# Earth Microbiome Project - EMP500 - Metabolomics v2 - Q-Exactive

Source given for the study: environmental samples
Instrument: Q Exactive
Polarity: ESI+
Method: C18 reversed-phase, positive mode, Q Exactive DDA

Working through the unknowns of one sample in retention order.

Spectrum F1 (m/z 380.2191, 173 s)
strong (>30%): 86.0965 [C5H12N+] 187.1440 [C9H19N2O2+]
medium (5-30%): 58.0657 [C3H8N+] 70.0654 [C4H8N+] 72.0811 [C4H10N+] 74.0603 [C3H8NO+] 75.8776 84.0808 [C5H10N+] 101.0709 [C4H9N2O+] 110.0709 [C5H8N3+] 120.0805 [C8H10N+] 142.1229 [C8H16NO+] 144.0802 [C10H10N+] 166.0863 [C9H12NO2+] 215.1383 [C10H19N2O3+] 220.8534 267.1350 [C13H19N2O4+] 364.3748
Assignment: Tentatively Thr-Ile-Phe, CCC(C)C(NC(=O)C(N)C(C)O)C(=O)NC(Cc1ccccc1)C(=O)O or a related isomer (C19H29N3O5, [M+H]+).
Chance of each structure for C19H29N3O5 [M+H]+: Thr-Ile-Phe, CCC(C)C(NC(=O)C(N)C(C)O)C(=O)NC(Cc1ccccc1)C(=O)O: 0.38; Thr-Leu-Phe, CC(C)CC(NC(=O)C(N)C(C)O)C(=O)NC(Cc1ccccc1)C(=O)O: 0.07; none of these: 0.55

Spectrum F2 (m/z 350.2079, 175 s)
strong (>30%): 86.0966 [C5H12N+] 120.0806 [C8H10N+] 157.1338 [C8H17N2O+]
medium (5-30%): 58.0656 [C3H8N+] 70.0654 [C4H8N+] 72.0812 [C4H10N+] 84.0809 [C5H10N+] 166.0861 [C9H12NO2+] 185.1288 [C9H17N2O2+] 191.1174 [C11H15N2O+] 202.1076 [C9H16NO4+]
weak (<5%): 95.0860 [C7H11+] 129.1023 [C6H13N2O+] 239.1437 [C17H19O+] 334.9904
Assignment: Likely formula C18H27N3O4 ([M+H]+, ion C18H28N3O4+). Class: Polypeptides.
Chance of each structure for C18H27N3O4 [M+H]+: Ala-Ile-Phe, CCC(C)C(NC(=O)C(C)N)C(=O)NC(Cc1ccccc1)C(=O)O: 0.08; Leu-Ala-Phe, CC(C)CC(N)C(=O)NC(C)C(=O)NC(Cc1ccccc1)C(=O)O: 0.05; none of these: 0.87

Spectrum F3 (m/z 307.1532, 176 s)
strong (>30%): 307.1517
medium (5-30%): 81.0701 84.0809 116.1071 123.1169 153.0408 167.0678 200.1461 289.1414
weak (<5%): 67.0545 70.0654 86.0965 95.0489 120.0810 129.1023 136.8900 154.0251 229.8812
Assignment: Low-mass fragments fit 129.1023 C6H13N2O+, 123.1169 C9H15+, 120.0810 C8H10N+, 116.1071 C6H14NO+, 86.0965 C5H12N+, 84.0809 C5H10N+, 81.0701 C6H9+, 70.0654 C4H8N+, 67.0545 C5H7+. Commonly read as 86.0965 (leucine or isoleucine immonium), 84.0809 (lysine or pipecolate immonium), though other structures fit. No formula scored well. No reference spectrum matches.

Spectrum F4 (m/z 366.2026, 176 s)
strong (>30%): 86.0966 [C5H12N+] 173.1286 [C8H17N2O2+]
medium (5-30%): 60.0449 [C2H6NO+] 70.0656 [C4H8N+] 72.0811 [C4H10N+] 84.0808 [C5H10N+] 87.0553 [C3H7N2O+] 93.0701 [C7H9+] 120.0808 [C8H10N+] 128.1069 [C7H14NO+] 129.1024 [C6H13N2O+] 166.0864 [C9H12NO2+] 201.1236 [C9H17N2O3+] 253.1514 348.2164
weak (<5%): 67.0547 [C5H7+] 172.0395 [C10H6NO2+]
Assignment: Tentatively Ser-Leu-Phe, CC(C)CC(NC(=O)C(N)CO)C(=O)NC(Cc1ccccc1)C(=O)O or a related isomer (C18H27N3O5, [M+H]+). Class: Polypeptides.
Chance of each structure for C18H27N3O5 [M+H]+: Ser-Leu-Phe, CC(C)CC(NC(=O)C(N)CO)C(=O)NC(Cc1ccccc1)C(=O)O: 0.26; Ser-Ile-Phe, CCC(C)C(NC(=O)C(N)CO)C(=O)NC(Cc1ccccc1)C(=O)O: 0.07; none of these: 0.67

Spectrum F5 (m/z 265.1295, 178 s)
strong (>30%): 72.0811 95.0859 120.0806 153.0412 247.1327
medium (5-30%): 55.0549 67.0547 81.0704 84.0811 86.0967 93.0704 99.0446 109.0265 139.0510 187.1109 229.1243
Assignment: Candidate ion formulas, none certain: C12H17N4O3+ (83% of fragment height). If C12H17N4O3+: fragments: 153.0412 C5H5N4O2+, 139.0510 C6H7N2O2+, 120.0806 C8H10N+, 99.0446 C5H7O2+, 95.0859 C7H11+, 93.0704 C7H9+, 86.0967 C5H12N+, 84.0811 C5H10N+, 81.0704 C6H9+, 72.0811 C4H10N+, 67.0547 C5H7+, 55.0549 C4H7+. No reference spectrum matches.

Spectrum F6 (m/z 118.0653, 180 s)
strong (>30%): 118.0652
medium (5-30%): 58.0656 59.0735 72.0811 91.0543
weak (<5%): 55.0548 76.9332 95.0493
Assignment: The ion is C8H8N+. A better scan would help confirm this.

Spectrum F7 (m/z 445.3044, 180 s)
strong (>30%): 86.0966 [C5H12N+] 150.0914 [C9H12NO+] 190.1228 [C12H16NO+] 235.1444 [C13H19N2O2+]
medium (5-30%): 70.0655 [C4H8N+] 72.0811 [C4H10N+] 74.0604 [C3H8NO+] 98.0602 [C5H8NO+] 105.0701 [C8H9+] 124.0759 [C7H10NO+] 173.1286 [C8H17N2O2+] 185.1652 [C10H21N2O+] 187.1444 [C9H19N2O2+] 201.1234 [C9H17N2O3+] 213.1593 [C11H21N2O2+] 233.1504 [C10H21N2O4+] 245.1864 [C12H25N2O3+] 275.1757
Assignment: Likely formula C21H40N4O6 ([M+H]+, ion C21H41N4O6+). A better scan would help confirm this.

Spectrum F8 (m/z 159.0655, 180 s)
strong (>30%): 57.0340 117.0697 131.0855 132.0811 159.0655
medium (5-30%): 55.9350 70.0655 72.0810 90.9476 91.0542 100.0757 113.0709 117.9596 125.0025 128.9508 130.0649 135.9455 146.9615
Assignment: Low-mass fragments fit 113.0709 C5H9N2O+, 91.0542 C7H7+, 57.0340 C3H5O+. Commonly read as 91.0542 (benzyl or tropylium), though other structures fit. No formula scored well. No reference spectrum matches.

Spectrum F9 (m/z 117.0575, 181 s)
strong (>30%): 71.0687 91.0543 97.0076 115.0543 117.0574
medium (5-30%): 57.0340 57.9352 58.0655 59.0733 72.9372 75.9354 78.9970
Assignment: No formula scored well. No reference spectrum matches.

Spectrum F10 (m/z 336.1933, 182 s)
strong (>30%): 86.0966 [C5H12N+] 120.0808 [C8H10N+] 177.1023 [C10H13N2O+]
medium (5-30%): 70.0655 [C4H8N+] 72.0808 [C4H10N+] 84.0809 [C5H10N+] 132.1020 [C6H14NO2+] 143.1184 [C7H15N2O+] 205.0977 [C11H13N2O2+] 290.1748
Assignment: Tentatively Gly-Leu-Phe, CC(C)CC(NC(=O)CN)C(=O)NC(Cc1ccccc1)C(=O)O or a related isomer (C17H25N3O4, [M+H]+).
Chance of each structure for C17H25N3O4 [M+H]+: Gly-Leu-Phe, CC(C)CC(NC(=O)CN)C(=O)NC(Cc1ccccc1)C(=O)O: 0.21; Gly-Phe-Leu, CC(C)CC(NC(=O)C(Cc1ccccc1)NC(=O)CN)C(=O)O: 0.05; Gly-Phe-Ile, CCC(C)C(NC(=O)C(Cc1ccccc1)NC(=O)CN)C(=O)O: 0.05; Gly-Ile-Phe, CCC(C)C(NC(=O)CN)C(=O)NC(Cc1ccccc1)C(=O)O: 0.05; none of these: 0.64

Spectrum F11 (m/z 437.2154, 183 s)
strong (>30%): 86.0965 [C5H12N+] 437.2141 [C22H30N4NaO4+ precursor]
medium (5-30%): 70.0655 [C4H8N+] 72.0810 [C4H10N+] 84.0808 [C5H10N+] 87.0996 120.0809 [C8H10N+] 129.1021 [C6H13N2O+] 162.1115 166.0878 173.1277 [C8H17N2O2+] 324.1891
weak (<5%): 65.9544
Assignment: Ion formula probably C22H30N4NaO4+. This ion alone may not settle the call.

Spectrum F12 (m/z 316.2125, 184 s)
strong (>30%): 86.0966 [C5H12N+] 146.1176 [C7H16NO2+] 316.2121 [C16H30NO5+ precursor]
medium (5-30%): 55.0184 [C3H3O+] 113.0598 [C6H9O2+]
weak (<5%): 270.2054 [C15H28NO3+ (loss of CH2O2)]
Assignment: Likely formula C16H29NO5 ([M+H]+, ion C16H30NO5+). A better scan would help confirm this.
Chance of each structure for C16H29NO5 [M+H]+: CC(C)CC(NC(=O)CCCCCCCCC(=O)O)C(=O)O (in silico): 0.08; CCC(C)C(NC(=O)CCCCCCCCC(=O)O)C(=O)O (in silico): 0.04; none of these: 0.88

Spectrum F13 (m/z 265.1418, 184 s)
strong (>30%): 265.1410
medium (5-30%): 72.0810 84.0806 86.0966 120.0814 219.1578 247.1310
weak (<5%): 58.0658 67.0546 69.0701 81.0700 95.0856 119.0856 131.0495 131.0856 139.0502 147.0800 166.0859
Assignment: Losses from the precursor: H2O to 247.1310. Low-mass fragments fit 120.0814 C8H10N+, 119.0856 C9H11+, 95.0856 C7H11+, 86.0966 C5H12N+, 84.0806 C5H10N+, 81.0700 C6H9+, 72.0810 C4H10N+, 69.0701 C5H9+, 67.0546 C5H7+, 58.0658 C3H8N+. Commonly read as 120.0814 (phenylalanine immonium), 86.0966 (leucine or isoleucine immonium), 84.0806 (lysine or pipecolate immonium), though other structures fit. No formula scored well. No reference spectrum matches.

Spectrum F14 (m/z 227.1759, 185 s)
strong (>30%): 86.0966 [C5H12N+] 125.0962 [C8H13O+]
medium (5-30%): 69.0339 [C4H5O+] 107.0853 [C8H11+] 199.1798 [C11H23N2O+ (loss of CO)]
weak (<5%): 209.1526
Assignment: [M+H]+ of C12H22N2O2; best candidate, uncertain: Crotetamide, CC=CC(=O)N(CC)C(CC)C(=O)N(C)C.
Chance of each structure for C12H22N2O2 [M+H]+: Crotetamide, CC=CC(=O)N(CC)C(CC)C(=O)N(C)C: 0.58; none of these: 0.42

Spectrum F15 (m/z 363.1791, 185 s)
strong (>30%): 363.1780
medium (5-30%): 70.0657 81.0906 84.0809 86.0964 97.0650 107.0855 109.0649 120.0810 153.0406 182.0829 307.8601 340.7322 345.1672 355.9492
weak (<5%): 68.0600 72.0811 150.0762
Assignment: Low-mass fragments fit 150.0762 C5H12NO4+, 120.0810 C8H10N+, 109.0649 C7H9O+, 107.0855 C8H11+, 97.0650 C6H9O+, 86.0964 C5H12N+, 84.0809 C5H10N+, 72.0811 C4H10N+, 70.0657 C4H8N+. Commonly read as 120.0810 (phenylalanine immonium), 86.0964 (leucine or isoleucine immonium), 84.0809 (lysine or pipecolate immonium), though other structures fit. No formula scored well. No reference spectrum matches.

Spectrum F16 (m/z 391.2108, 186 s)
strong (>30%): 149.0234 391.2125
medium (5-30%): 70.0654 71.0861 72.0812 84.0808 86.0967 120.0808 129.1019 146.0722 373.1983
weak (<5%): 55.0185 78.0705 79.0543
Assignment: Low-mass fragments fit 120.0808 C8H10N+, 86.0967 C5H12N+, 84.0808 C5H10N+, 79.0543 C6H7+, 72.0812 C4H10N+, 71.0861 C5H11+, 70.0654 C4H8N+, 55.0185 C3H3O+. Commonly read as 120.0808 (phenylalanine immonium), 86.0967 (leucine or isoleucine immonium), 84.0808 (lysine or pipecolate immonium), though other structures fit. Candidate ion formulas, none certain: C21H28N4NaO2+ (87% of fragment height). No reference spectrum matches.

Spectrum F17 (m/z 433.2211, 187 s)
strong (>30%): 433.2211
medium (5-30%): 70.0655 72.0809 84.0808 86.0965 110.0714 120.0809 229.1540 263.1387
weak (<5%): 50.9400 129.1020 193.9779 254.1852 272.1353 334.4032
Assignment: Low-mass fragments fit 120.0809 C8H10N+, 110.0714 C5H8N3+, 86.0965 C5H12N+, 84.0808 C5H10N+, 72.0809 C4H10N+, 70.0655 C4H8N+. Commonly read as 120.0809 (phenylalanine immonium), 110.0714 (histidine immonium), 86.0965 (leucine or isoleucine immonium), though other structures fit. No formula scored well. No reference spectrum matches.

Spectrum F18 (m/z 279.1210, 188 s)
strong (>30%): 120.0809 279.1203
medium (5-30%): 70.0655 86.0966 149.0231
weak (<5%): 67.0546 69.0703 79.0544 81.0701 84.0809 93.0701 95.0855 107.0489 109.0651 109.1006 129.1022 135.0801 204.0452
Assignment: Low-mass fragments fit 129.1022 C6H13N2O+, 120.0809 C8H10N+, 109.1006 C8H13+, 109.0651 C7H9O+, 95.0855 C7H11+, 93.0701 C7H9+, 86.0966 C5H12N+, 84.0809 C5H10N+, 81.0701 C6H9+, 79.0544 C6H7+, 70.0655 C4H8N+, 69.0703 C5H9+, 67.0546 C5H7+. Commonly read as 120.0809 (phenylalanine immonium), 86.0966 (leucine or isoleucine immonium), 70.0655 (proline immonium), though other structures fit. No formula scored well. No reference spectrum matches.

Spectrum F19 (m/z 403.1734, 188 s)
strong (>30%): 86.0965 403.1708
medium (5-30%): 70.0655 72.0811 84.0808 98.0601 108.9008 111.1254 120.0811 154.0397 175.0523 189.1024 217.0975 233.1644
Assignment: Low-mass fragments fit 120.0811 C8H10N+, 98.0601 C5H8NO+, 86.0965 C5H12N+, 84.0808 C5H10N+, 72.0811 C4H10N+, 70.0655 C4H8N+. Commonly read as 120.0811 (phenylalanine immonium), 86.0965 (leucine or isoleucine immonium), 84.0808 (lysine or pipecolate immonium), though other structures fit. No formula scored well. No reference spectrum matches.

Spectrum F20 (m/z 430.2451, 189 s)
strong (>30%): 123.1169 [C9H15+] 216.1232 [C10H18NO4+]
medium (5-30%): 81.0701 [C6H9+] 84.0810 [C5H10N+ tetrahydropyridinium (piperidine type)] 86.0965 [C5H12N+] 99.0439 [C5H7O2+] 102.0912 [C5H12NO+] 115.0390 [C5H7O3+ (*C(=O)CCC(=O)OC)] 159.0652 [C7H11O4+ (*CCOC(=O)CCC(=O)OC)] 176.0920 [C7H14NO4+] 242.1386 [C12H20NO4+] 430.2436 [C21H36NO8+ precursor]
weak (<5%): 70.0654 [C4H8N+]
Assignment: Likely COC(=O)CCC(=O)OCCN1C(C)(C)CC(OC(=O)CCC(=O)OC)CC1(C)C (C21H35NO8, [M+H]+).
Chance of each structure for C21H35NO8 [M+H]+: COC(=O)CCC(=O)OCCN1C(C)(C)CC(OC(=O)CCC(=O)OC)CC1(C)C: 0.76; none of these: 0.24

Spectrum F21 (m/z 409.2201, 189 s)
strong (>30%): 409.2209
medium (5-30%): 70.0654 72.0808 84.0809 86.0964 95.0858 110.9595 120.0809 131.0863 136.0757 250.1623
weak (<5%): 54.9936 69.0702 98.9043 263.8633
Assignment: Low-mass fragments fit 136.0757 C8H10NO+, 120.0809 C8H10N+, 95.0858 C7H11+, 86.0964 C5H12N+, 84.0809 C5H10N+, 72.0808 C4H10N+, 70.0654 C4H8N+, 69.0702 C5H9+. Commonly read as 136.0757 (tyrosine immonium), 120.0809 (phenylalanine immonium), 86.0964 (leucine or isoleucine immonium), though other structures fit. No formula scored well. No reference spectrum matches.

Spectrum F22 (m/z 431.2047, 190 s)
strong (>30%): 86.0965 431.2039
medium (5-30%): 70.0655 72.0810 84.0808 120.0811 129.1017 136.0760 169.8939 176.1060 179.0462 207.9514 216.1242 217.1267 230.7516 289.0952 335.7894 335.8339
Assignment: Low-mass fragments fit 136.0760 C8H10NO+, 120.0811 C8H10N+, 86.0965 C5H12N+, 84.0808 C5H10N+, 72.0810 C4H10N+, 70.0655 C4H8N+. Commonly read as 136.0760 (tyrosine immonium), 120.0811 (phenylalanine immonium), 86.0965 (leucine or isoleucine immonium), though other structures fit. No formula scored well. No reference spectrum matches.

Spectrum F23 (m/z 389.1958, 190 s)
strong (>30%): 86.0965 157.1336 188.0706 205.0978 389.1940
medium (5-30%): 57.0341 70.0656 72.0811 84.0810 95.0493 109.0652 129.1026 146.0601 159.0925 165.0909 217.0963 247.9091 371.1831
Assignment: Low-mass fragments fit 157.1336 C8H17N2O+, 129.1026 C6H13N2O+, 109.0652 C7H9O+, 95.0493 C6H7O+, 86.0965 C5H12N+, 84.0810 C5H10N+, 72.0811 C4H10N+, 70.0656 C4H8N+, 57.0341 C3H5O+. Commonly read as 86.0965 (leucine or isoleucine immonium), 84.0810 (lysine or pipecolate immonium), though other structures fit. No formula scored well. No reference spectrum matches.

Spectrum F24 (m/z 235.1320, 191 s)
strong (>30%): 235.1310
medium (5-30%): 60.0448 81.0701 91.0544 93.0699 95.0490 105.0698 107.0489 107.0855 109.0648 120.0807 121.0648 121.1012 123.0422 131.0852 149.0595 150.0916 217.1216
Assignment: Losses from the precursor: H2O to 217.1216. Low-mass fragments fit 121.0648 C8H9O+, 109.0648 C7H9O+, 107.0855 C8H11+, 107.0489 C7H7O+, 105.0698 C8H9+, 95.0490 C6H7O+, 93.0699 C7H9+, 91.0544 C7H7+, 81.0701 C6H9+, 60.0448 C2H6NO+. Commonly read as 91.0544 (benzyl or tropylium), though other structures fit. No formula scored well. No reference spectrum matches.

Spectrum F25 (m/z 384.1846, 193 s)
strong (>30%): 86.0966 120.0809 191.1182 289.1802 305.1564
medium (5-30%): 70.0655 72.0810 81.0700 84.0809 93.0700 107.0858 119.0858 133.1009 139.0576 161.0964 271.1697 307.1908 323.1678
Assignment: Low-mass fragments fit 120.0809 C8H10N+, 119.0858 C9H11+, 107.0858 C8H11+, 93.0700 C7H9+, 86.0966 C5H12N+, 84.0809 C5H10N+, 81.0700 C6H9+, 72.0810 C4H10N+, 70.0655 C4H8N+. Commonly read as 120.0809 (phenylalanine immonium), 86.0966 (leucine or isoleucine immonium), 70.0655 (proline immonium), though other structures fit. No formula scored well. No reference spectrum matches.
